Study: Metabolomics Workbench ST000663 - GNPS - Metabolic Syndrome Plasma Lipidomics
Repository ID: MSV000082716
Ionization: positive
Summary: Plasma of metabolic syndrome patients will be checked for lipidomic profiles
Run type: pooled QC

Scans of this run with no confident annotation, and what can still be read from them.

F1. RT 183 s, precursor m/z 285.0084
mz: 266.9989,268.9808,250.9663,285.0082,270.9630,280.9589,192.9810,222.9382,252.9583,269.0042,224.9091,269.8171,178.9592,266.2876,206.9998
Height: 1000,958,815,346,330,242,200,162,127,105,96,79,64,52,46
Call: Likely inorganic or metal-containing ion. Confidence 0.80.

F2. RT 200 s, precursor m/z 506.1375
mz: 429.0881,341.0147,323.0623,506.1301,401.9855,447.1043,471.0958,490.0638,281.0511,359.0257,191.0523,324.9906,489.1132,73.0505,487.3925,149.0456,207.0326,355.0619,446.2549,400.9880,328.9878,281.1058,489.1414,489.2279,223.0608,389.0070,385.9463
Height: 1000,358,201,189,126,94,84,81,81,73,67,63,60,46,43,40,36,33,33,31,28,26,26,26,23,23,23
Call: No confident formula. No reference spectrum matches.

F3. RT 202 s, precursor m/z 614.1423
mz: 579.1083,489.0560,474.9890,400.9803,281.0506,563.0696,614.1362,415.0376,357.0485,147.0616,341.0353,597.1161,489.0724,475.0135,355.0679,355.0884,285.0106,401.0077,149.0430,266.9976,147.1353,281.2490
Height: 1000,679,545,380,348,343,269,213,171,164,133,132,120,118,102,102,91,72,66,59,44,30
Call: Precursor loses NH3 to 597.1161, H2O + NH3 to 579.1083. No confident formula. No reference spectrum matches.

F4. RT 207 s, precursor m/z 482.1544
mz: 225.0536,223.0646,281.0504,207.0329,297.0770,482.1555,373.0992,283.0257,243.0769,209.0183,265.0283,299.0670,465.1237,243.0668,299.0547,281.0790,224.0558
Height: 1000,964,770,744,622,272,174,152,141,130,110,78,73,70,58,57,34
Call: Likely siloxane background ion. Confidence 0.95.

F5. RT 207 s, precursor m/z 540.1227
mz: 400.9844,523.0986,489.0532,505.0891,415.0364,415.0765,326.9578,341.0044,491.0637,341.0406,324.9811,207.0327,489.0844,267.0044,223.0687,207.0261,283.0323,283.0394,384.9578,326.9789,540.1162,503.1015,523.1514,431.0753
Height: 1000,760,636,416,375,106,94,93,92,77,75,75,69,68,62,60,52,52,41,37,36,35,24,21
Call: Precursor loses NH3 to 523.0986, H2O + NH3 to 505.0891. No confident formula. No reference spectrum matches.

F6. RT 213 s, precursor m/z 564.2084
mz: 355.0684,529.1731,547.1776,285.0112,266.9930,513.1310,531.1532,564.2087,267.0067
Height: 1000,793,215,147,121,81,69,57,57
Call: Likely siloxane background ion. Confidence 0.95.

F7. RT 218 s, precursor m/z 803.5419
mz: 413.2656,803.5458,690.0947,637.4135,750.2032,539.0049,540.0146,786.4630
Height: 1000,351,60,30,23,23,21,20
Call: Ion formula probably C48H76NaO8+. Likely class: Steroids and steroid derivatives. Confidence 0.77.

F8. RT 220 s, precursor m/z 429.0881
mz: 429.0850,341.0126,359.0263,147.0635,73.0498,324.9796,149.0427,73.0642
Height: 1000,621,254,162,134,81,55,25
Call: Likely siloxane background ion. Confidence 0.95.

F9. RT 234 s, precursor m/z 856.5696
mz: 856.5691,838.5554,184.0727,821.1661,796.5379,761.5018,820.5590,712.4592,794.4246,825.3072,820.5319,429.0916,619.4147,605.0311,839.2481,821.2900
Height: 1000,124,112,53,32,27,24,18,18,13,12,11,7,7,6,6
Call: Ion formula probably C46H83NO11P+. Confidence 0.63.
Peaks: m/z 856.5691 C46H83NO11P+ precursor; m/z 838.5554 C46H81NO10P+ (H2O lost); m/z 184.0727 C5H15NO4P+

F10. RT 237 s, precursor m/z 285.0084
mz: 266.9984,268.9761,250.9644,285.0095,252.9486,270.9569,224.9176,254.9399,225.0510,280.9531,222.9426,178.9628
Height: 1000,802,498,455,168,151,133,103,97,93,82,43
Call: Likely inorganic or metal-containing ion. Confidence 0.80.

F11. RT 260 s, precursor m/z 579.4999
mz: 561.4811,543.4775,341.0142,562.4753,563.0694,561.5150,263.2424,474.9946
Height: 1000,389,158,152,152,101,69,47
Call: Precursor loses NH3 to 562.4753, 2 H2O to 543.4775. No confident formula. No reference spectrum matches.

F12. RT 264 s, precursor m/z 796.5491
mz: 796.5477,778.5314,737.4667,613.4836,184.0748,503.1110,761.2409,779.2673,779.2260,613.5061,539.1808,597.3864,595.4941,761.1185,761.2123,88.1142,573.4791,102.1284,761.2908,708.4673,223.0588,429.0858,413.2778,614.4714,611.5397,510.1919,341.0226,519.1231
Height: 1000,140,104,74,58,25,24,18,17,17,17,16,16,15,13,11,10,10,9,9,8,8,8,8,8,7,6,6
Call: A weak lead: PC 34:2;O, C42H80NO9P, [M+Na]+. Another ion of the same compound would help confirm this. Confidence 0.68.
Peaks: m/z 796.5477 C42H80NNaO9P+ precursor; m/z 778.5314 C42H78NNaO8P+ (H2O lost); m/z 597.3864 C31H59NaO7P+ (C11H21NO2 lost); m/z 413.2778 C21H43NaO4P+; m/z 184.0748 C12H10NO+; m/z 102.1284 C6H16N+

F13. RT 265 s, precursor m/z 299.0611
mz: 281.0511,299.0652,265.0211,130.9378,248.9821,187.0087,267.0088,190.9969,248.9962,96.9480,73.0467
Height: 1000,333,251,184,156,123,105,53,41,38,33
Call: Likely siloxane background ion. Confidence 0.95.

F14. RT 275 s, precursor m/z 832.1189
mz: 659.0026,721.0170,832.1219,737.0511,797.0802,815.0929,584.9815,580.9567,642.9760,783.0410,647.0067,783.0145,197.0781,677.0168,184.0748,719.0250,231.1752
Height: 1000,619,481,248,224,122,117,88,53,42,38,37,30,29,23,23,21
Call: Precursor loses NH3 to 815.0929, H2O + NH3 to 797.0802. No confident formula. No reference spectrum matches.

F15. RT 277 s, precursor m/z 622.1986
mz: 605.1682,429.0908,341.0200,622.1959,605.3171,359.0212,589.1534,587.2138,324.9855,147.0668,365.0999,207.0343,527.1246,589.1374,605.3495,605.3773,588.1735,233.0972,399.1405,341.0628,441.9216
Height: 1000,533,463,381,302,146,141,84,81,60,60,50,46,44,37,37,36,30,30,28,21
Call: Candidate ion formulas, none certain: C31H32N3O11+ (score 0.15, explains 73%). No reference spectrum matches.

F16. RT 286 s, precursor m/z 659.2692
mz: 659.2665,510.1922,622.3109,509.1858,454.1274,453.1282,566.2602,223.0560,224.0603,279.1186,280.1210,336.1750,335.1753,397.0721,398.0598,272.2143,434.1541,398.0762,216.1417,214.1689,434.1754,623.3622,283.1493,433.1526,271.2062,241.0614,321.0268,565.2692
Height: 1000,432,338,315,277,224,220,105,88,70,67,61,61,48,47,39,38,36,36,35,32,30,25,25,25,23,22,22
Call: Ion formula probably C33H50KO7P2+.

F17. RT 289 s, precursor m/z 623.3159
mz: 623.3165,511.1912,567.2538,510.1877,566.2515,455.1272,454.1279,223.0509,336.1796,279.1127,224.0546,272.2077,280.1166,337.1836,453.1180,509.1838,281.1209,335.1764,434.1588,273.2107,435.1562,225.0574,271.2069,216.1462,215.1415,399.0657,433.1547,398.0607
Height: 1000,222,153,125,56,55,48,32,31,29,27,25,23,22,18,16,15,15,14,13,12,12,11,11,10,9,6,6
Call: Ion formula probably C33H51O7P2+. What was isolated is the M+2 isotope of that ion.

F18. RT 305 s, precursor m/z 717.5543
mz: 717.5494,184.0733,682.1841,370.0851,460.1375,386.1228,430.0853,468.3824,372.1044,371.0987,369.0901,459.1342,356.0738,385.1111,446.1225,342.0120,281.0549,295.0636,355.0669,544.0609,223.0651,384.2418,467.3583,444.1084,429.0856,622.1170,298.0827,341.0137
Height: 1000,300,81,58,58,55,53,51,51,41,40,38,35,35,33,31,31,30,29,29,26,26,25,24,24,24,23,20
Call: Ion formula probably C39H78N2O7P+. A better scan would help confirm this.

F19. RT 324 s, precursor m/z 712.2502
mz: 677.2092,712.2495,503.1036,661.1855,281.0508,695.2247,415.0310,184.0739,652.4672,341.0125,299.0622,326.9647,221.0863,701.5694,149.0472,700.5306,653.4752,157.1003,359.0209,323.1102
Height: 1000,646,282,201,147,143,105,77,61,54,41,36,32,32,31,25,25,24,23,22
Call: Precursor loses NH3 to 695.2247. No confident formula. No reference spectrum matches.
